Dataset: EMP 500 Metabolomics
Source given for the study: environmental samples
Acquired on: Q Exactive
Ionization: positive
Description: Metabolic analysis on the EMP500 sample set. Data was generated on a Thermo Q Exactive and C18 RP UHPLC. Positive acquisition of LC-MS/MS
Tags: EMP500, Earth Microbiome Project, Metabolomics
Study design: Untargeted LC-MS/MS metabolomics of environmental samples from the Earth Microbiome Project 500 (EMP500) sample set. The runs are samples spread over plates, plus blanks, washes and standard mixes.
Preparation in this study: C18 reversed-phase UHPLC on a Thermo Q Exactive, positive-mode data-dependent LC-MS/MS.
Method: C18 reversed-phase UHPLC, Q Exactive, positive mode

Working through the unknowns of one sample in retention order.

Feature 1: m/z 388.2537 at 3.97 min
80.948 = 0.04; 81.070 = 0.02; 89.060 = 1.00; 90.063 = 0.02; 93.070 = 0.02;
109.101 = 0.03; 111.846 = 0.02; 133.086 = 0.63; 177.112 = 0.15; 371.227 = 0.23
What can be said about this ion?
Likely Octaethylene glycol, OCCOCCOCCOCCOCCOCCOCCOCCO (C16H34O9, [M+NH4]+). Class: Organooxygen compounds.
Ranked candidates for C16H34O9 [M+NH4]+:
  Octaethylene glycol, OCCOCCOCCOCCOCCOCCOCCOCCO: 0.89
  something else: 0.11
Peak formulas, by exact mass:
  371.227 C16H35O9+
  177.112 C8H17O4+ from *CCOCCOCCOCCO
  133.086 C6H13O3+ from *CCOCCOCCO
  89.060 C4H9O2+ from *CCOCCO

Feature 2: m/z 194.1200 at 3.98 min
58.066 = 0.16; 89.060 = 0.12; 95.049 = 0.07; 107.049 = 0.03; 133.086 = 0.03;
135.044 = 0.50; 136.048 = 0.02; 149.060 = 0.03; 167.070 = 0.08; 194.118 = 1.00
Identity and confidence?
C11H16NO2+; most likely C11H15NO2 as [M+H]+. No structure assigned.
Ranked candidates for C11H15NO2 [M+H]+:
  Butyl 4-aminobenzoate, CCCCOC(=O)c1ccc(N)cc1: 0.20
  pentyl pyridine-4-carboxylate, CCCCCOC(=O)c1ccncc1: 0.04
  something else: 0.76
Peak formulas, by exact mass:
  194.118 C11H16NO2+ (precursor)
  149.060 C9H9O2+
  135.044 C8H7O2+
  107.049 C7H7O+
  95.049 C6H7O+
  58.066 C3H8N+

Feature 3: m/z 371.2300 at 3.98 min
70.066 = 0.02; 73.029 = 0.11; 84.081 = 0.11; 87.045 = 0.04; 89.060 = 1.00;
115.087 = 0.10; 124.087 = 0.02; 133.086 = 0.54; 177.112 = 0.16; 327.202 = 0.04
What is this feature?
By mass alone: 115.087 C5H11N2O+, 89.060 C4H9O2+, 84.081 C5H10N+, 73.029 C3H5O2+. Commonly read as 89.060 (polyethylene glycol unit), though other structures fit.

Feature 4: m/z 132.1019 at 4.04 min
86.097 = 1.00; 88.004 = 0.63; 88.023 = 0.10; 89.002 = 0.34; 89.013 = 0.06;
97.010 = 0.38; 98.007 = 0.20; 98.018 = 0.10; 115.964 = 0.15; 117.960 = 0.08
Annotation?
[M+H]+ of C6H13NO2; a weak lead is Leucine, CC(C)CC(N)C(=O)O or something close to it. Some main peaks are unassigned, so the spectrum may be mixed.

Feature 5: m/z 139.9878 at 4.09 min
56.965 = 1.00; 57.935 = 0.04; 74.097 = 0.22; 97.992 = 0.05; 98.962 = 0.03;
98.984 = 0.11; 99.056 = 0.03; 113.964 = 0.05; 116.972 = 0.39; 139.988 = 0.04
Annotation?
Reads as inorganic or metal-containing ion.

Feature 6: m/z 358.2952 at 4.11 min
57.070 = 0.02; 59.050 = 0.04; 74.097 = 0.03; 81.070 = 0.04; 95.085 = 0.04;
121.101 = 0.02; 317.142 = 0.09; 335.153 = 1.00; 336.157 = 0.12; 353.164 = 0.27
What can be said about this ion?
Ion formula probably C20H40NO4+. This scan alone may not settle the call. Some main peaks are unassigned, so the spectrum may be mixed.

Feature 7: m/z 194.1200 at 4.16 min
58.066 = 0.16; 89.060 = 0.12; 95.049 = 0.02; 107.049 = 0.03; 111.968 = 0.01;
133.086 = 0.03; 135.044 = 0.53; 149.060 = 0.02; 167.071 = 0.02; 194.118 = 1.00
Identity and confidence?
C11H16NO2+; most likely C11H15NO2 as [M+H]+. No structure assigned.
Ranked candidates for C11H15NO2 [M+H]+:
  Butyl 4-aminobenzoate, CCCCOC(=O)c1ccc(N)cc1: 0.20
  pentyl pyridine-4-carboxylate, CCCCCOC(=O)c1ccncc1: 0.04
  something else: 0.76
Peak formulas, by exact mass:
  194.118 C11H16NO2+ (precursor)
  135.044 C8H7O2+
  107.049 C7H7O+
  95.049 C6H7O+
  58.066 C3H8N+

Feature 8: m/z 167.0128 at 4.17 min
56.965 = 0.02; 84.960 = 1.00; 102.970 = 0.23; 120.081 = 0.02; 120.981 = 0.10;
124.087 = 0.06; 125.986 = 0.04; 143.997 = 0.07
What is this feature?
Reads as inorganic or metal-containing ion.

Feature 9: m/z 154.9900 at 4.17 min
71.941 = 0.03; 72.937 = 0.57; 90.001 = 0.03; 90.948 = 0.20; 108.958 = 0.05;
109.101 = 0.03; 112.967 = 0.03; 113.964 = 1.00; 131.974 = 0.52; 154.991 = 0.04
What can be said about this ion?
Reads as inorganic or metal-containing ion.

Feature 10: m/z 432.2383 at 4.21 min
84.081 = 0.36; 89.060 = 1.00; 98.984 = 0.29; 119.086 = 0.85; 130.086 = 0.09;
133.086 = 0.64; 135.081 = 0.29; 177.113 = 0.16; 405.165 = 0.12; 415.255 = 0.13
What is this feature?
The ion is C24H34NO6+. This scan alone may not settle the call.
Peak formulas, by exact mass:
  135.081 C9H11O+
  119.086 C9H11+

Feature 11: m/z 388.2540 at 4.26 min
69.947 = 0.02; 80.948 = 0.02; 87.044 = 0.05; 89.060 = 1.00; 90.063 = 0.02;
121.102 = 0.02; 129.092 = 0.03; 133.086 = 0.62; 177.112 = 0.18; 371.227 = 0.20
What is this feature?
Likely Octaethylene glycol, OCCOCCOCCOCCOCCOCCOCCOCCO (C16H34O9, [M+NH4]+). Class: Organooxygen compounds.
Ranked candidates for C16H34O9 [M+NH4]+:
  Octaethylene glycol, OCCOCCOCCOCCOCCOCCOCCOCCO: 0.90
  something else: 0.10
Peak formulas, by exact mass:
  371.227 C16H35O9+
  177.112 C8H17O4+ from *CCOCCOCCOCCO
  133.086 C6H13O3+ from *CCOCCOCCO
  89.060 C4H9O2+ from *CCOCCO
  87.044 C4H7O2+

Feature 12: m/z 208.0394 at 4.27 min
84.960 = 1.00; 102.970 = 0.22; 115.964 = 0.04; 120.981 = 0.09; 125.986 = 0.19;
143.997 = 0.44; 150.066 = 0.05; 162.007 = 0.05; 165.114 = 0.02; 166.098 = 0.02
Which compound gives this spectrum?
Reads as calcium adduct ion (CaC7H10N3O2+).

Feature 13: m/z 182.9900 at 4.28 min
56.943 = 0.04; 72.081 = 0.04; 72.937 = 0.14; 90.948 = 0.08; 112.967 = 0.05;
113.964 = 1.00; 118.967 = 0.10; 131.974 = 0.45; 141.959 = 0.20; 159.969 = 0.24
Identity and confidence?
Reads as inorganic or metal-containing ion.

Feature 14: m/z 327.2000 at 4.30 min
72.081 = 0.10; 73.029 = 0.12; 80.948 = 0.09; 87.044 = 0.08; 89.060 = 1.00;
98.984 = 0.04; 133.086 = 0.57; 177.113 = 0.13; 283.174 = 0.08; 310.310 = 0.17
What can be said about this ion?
Likely heptaethylene glycol, OCCOCCOCCOCCOCCOCCOCCO (C14H30O8, [M+H]+).
Ranked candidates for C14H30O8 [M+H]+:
  heptaethylene glycol, OCCOCCOCCOCCOCCOCCOCCO: 0.72
  something else: 0.28
Peak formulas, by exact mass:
  283.174 C12H27O7+
  177.113 C8H17O4+ from *CCOCCOCCOCCO
  133.086 C6H13O3+ from *CCOCCOCCO
  89.060 C4H9O2+ from *CCOCCO
  87.044 C4H7O2+
  73.029 C3H5O2+

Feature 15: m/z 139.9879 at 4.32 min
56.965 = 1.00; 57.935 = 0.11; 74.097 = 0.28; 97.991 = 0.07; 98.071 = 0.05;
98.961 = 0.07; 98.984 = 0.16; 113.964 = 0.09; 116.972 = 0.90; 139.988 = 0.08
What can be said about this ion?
Reads as inorganic or metal-containing ion.
